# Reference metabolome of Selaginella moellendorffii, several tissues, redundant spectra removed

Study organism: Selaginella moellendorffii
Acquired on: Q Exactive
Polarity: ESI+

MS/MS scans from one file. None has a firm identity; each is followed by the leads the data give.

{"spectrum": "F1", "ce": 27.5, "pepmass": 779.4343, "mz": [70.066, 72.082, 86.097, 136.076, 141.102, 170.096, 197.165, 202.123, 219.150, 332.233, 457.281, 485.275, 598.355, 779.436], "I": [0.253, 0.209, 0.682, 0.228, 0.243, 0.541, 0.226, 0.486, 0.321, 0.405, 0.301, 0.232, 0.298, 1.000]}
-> Small ions: 170.096 C12H12N+, 141.102 C7H13N2O+, 136.076 C8H10NO+, 86.097 C5H12N+. Possible markers: 136.076 (tyrosine immonium), 86.097 (leucine or isoleucine immonium).

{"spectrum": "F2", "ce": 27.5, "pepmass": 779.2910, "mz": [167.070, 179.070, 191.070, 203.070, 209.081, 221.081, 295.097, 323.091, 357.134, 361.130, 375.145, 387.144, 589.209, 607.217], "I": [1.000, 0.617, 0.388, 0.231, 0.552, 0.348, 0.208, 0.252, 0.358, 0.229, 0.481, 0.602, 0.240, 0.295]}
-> Best ion formula, uncertain: C41H47O15+. Estimated probability 0.72.
Peak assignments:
- 607.217 C33H35O11+
- 589.209 C33H33O10+
- 387.144 C21H23O7+
- 375.145 C20H23O7+
- 361.130 C19H21O7+
- 357.134 C20H21O6+
- 323.091 C19H15O5+
- 295.097 C18H15O4+
- 221.081 C12H13O4+
- 209.081 C11H13O4+
- 203.070 C12H11O3+
- 191.070 C11H11O3+
- 179.070 C10H11O3+
- 167.070 C9H11O3+

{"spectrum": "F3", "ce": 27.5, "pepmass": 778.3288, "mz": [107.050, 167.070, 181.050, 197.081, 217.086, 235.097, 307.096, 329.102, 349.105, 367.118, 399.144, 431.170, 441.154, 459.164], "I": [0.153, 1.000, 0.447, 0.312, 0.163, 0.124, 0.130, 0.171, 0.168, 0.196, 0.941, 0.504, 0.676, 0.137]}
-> Best ion formula, uncertain: C38H52NO16+. Likely class: Lignan glycosides. Estimated probability 0.60.
Peak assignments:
- 459.164 C24H27O9+
- 441.154 C24H25O8+
- 431.170 C23H27O8+
- 399.144 C22H23O7+
- 367.118 C21H19O6+
- 329.102 C18H17O6+
- 307.096 C19H15O4+
- 235.097 C13H15O4+
- 217.086 C13H13O3+
- 197.081 C10H13O4+
- 181.050 C9H9O4+
- 167.070 C9H11O3+
- 107.050 C7H7O+

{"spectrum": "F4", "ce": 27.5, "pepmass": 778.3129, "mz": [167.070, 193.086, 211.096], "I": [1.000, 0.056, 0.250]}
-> Best ion formula, uncertain: C34H52NO19+. Estimated probability 0.87.
Peak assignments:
- 211.096 C11H15O4+
- 193.086 C11H13O3+
- 167.070 C9H11O3+

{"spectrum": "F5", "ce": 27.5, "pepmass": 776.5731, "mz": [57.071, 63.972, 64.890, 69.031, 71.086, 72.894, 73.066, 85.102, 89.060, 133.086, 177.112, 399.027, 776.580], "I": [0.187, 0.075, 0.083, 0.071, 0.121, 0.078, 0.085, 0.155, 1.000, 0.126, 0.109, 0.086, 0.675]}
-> Small ions: 133.086 C6H13O3+, 89.060 C4H9O2+, 85.102 C6H13+, 71.086 C5H11+. Possible markers: 89.060 (polyethylene glycol unit).

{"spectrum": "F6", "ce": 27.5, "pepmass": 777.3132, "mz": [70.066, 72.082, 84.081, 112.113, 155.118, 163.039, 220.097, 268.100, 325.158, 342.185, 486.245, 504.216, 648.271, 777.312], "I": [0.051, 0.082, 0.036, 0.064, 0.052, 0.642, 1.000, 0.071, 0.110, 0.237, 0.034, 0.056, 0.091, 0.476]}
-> Small ions: 155.118 C8H15N2O+, 112.113 C7H14N+.

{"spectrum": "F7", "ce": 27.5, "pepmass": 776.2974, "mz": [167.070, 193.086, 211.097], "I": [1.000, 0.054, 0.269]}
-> Best ion formula, uncertain: C34H50NO19+. Estimated probability 0.54.
Peak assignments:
- 211.097 C11H15O4+
- 193.086 C11H13O3+
- 167.070 C9H11O3+

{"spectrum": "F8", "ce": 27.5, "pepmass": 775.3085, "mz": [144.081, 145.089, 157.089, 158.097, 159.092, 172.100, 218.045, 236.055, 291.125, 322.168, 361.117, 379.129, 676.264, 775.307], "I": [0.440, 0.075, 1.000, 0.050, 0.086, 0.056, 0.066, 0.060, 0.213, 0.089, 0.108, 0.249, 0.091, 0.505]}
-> Small ions: 159.092 C10H11N2+, 144.081 C10H10N+.

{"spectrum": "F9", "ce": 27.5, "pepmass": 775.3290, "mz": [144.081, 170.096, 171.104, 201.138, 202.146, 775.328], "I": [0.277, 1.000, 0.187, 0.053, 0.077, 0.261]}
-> Small ions: 170.096 C12H12N+, 144.081 C10H10N+.

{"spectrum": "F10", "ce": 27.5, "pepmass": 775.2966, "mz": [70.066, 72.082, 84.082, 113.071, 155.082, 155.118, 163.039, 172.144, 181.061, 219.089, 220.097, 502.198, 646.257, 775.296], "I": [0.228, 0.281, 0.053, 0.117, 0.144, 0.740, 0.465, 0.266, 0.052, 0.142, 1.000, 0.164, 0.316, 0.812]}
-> Small ions: 172.144 C8H18N3O+, 155.118 C8H15N2O+, 155.082 C7H11N2O2+, 113.071 C5H9N2O+.

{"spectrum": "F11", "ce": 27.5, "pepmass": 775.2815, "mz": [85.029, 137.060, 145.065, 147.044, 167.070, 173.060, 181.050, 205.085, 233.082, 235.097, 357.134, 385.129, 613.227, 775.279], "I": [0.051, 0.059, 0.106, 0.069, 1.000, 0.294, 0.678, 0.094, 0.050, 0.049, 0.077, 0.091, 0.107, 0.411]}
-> Likely formula C38H46O17 ([M+H]+, ion C38H47O17+). Likely class: Lignan glycosides. Estimated probability 0.79.
Peak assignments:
- 775.279 precursor
- 385.129 C21H21O7+
- 357.134 C20H21O6+
- 235.097 C13H15O4+
- 233.082 C13H13O4+
- 205.085 C12H13O3+
- 181.050 C9H9O4+
- 173.060 C11H9O2+
- 167.070 C9H11O3+
- 147.044 C9H7O2+
- 145.065 C10H9O+
- 137.060 C8H9O2+
- 85.029 C4H5O2+

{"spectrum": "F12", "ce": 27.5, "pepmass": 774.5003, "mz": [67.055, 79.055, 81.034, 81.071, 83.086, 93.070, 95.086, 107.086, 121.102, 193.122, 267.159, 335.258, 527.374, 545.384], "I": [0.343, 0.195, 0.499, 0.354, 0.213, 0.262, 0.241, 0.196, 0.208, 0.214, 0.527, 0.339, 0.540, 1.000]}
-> Small ions: 121.102 C9H13+, 107.086 C8H11+, 95.086 C7H11+, 93.070 C7H9+.

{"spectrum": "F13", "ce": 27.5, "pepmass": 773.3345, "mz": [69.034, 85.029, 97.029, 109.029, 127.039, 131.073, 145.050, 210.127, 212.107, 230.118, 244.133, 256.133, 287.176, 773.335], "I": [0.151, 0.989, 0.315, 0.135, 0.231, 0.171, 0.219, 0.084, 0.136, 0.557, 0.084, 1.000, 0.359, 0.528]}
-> Small ions: 145.050 C6H9O4+, 127.039 C6H7O3+, 109.029 C6H5O2+, 97.029 C5H5O2+, 85.029 C4H5O2+.

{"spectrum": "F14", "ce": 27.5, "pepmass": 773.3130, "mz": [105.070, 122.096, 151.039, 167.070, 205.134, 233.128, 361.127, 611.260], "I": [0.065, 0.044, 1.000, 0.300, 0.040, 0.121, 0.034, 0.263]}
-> Losses from the precursor: C6H10O5 to 611.260. Small ions: 105.070 C8H9+.

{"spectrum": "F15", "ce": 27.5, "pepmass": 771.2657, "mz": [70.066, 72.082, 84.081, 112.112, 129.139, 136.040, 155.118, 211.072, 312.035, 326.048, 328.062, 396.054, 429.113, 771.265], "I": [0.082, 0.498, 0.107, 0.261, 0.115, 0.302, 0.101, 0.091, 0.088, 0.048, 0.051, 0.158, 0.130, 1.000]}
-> Small ions: 155.118 C8H15N2O+, 129.139 C7H17N2+, 112.112 C7H14N+, 84.081 C5H10N+. Possible markers: 84.081 (lysine or pipecolate immonium).

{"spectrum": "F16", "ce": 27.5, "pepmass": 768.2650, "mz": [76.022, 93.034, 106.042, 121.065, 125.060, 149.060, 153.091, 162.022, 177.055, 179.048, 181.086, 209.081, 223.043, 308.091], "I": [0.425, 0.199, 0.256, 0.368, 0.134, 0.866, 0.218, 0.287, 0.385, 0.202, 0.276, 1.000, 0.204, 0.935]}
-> Small ions: 125.060 C7H9O2+, 121.065 C8H9O+, 93.034 C6H5O+.

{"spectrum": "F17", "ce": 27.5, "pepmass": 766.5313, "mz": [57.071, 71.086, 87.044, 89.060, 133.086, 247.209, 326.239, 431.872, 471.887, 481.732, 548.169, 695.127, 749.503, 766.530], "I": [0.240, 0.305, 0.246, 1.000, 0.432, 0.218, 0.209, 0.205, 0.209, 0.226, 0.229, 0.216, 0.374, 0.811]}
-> Best ion formula, uncertain: C39H76NO13+.

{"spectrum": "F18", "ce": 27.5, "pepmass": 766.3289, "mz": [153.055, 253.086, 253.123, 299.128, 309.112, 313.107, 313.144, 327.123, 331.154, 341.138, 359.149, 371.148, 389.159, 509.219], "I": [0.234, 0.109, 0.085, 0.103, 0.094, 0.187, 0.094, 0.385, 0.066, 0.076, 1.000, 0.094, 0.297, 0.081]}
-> Likely formula C37H48O16 ([M+NH4]+, ion C37H52NO16+). Likely class: 2-arylbenzofuran flavonoids. Estimated probability 0.87.
Peak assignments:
- 509.219 C29H33O8+
- 389.159 C21H25O7+
- 371.148 C21H23O6+
- 359.149 C20H23O6+
- 341.138 C20H21O5+
- 331.154 C19H23O5+
- 327.123 C19H19O5+
- 313.144 C19H21O4+
- 313.107 C18H17O5+
- 309.112 C19H17O4+
- 299.128 C18H19O4+
- 253.123 C17H17O2+
- 253.086 C16H13O3+
- 153.055 C8H9O3+

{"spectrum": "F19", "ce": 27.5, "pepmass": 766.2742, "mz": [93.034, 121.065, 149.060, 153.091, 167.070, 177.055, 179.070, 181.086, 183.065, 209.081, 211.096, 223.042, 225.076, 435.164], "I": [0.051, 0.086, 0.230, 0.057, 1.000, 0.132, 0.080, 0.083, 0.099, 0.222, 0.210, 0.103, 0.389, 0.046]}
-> Small ions: 121.065 C8H9O+, 93.034 C6H5O+.

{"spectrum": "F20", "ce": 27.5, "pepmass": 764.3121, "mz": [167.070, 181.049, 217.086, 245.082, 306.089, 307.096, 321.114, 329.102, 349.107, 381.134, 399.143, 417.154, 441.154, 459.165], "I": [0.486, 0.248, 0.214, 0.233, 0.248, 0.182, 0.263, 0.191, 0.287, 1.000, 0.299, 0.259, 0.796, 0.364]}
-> Best ion formula, uncertain: C37H50NO16+. Estimated probability 0.60.
Peak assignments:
- 459.165 C24H27O9+
- 441.154 C24H25O8+
- 417.154 C22H25O8+
- 399.143 C22H23O7+
- 381.134 C22H21O6+
- 349.107 C21H17O5+
- 329.102 C18H17O6+
- 321.114 C20H17O4+
- 306.089 C19H14O4+•
- 245.082 C14H13O4+
- 217.086 C13H13O3+
- 181.049 C9H9O4+
- 167.070 C9H11O3+

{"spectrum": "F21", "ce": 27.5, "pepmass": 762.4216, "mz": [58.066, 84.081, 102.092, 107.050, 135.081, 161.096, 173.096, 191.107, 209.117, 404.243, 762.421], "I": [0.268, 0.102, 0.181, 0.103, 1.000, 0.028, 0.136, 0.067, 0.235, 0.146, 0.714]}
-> Small ions: 135.081 C9H11O+, 107.050 C7H7O+, 102.092 C5H12NO+, 84.081 C5H10N+.

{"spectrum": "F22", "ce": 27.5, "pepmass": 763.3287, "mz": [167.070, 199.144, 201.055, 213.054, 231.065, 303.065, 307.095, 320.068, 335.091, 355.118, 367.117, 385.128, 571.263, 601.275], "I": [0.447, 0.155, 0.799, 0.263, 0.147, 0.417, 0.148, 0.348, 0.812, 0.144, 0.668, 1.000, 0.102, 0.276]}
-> Losses from the precursor: C6H10O5 to 601.275.

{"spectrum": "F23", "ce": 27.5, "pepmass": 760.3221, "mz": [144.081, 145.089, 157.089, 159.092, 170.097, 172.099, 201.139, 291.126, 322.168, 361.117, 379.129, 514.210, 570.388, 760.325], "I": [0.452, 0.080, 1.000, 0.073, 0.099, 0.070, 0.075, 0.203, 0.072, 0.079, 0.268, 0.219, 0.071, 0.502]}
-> Small ions: 170.097 C12H12N+, 159.092 C10H11N2+, 144.081 C10H10N+.

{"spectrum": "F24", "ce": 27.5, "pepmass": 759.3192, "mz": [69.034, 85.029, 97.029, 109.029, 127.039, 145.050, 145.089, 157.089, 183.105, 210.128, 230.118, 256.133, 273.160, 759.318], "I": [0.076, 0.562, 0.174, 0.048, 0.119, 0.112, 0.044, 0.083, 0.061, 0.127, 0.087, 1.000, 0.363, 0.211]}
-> Small ions: 145.050 C6H9O4+, 127.039 C6H7O3+, 97.029 C5H5O2+, 85.029 C4H5O2+. Formula candidates: C34H51N2O17+, score 0.15.

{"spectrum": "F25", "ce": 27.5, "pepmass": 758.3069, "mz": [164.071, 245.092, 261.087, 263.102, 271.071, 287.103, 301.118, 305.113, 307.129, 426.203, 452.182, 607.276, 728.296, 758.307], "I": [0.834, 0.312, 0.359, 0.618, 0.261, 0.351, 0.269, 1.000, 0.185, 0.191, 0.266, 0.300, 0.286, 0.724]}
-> Losses from the precursor: CH2O to 728.296.

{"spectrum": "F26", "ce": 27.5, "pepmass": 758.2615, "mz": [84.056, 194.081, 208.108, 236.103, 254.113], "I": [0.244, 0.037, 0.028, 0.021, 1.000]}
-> Formula candidates: C32H44N3O18+, score 0.16.

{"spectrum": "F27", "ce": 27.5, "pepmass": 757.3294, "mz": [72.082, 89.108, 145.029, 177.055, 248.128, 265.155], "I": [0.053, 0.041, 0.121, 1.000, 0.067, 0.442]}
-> Formula candidates: C37H49N4O13+, score 0.14.

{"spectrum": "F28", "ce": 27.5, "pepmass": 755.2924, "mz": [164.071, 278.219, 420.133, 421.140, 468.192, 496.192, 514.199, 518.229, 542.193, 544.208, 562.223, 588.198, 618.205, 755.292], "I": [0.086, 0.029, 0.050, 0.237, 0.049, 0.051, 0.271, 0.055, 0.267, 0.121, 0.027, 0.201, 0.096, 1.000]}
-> Unassigned.

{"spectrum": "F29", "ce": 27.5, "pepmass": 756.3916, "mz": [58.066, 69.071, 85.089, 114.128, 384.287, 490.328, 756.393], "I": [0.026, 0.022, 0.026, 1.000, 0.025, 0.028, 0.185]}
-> Small ions: 114.128 C7H16N+. Formula candidates: C48H54NO7+, score 0.08.
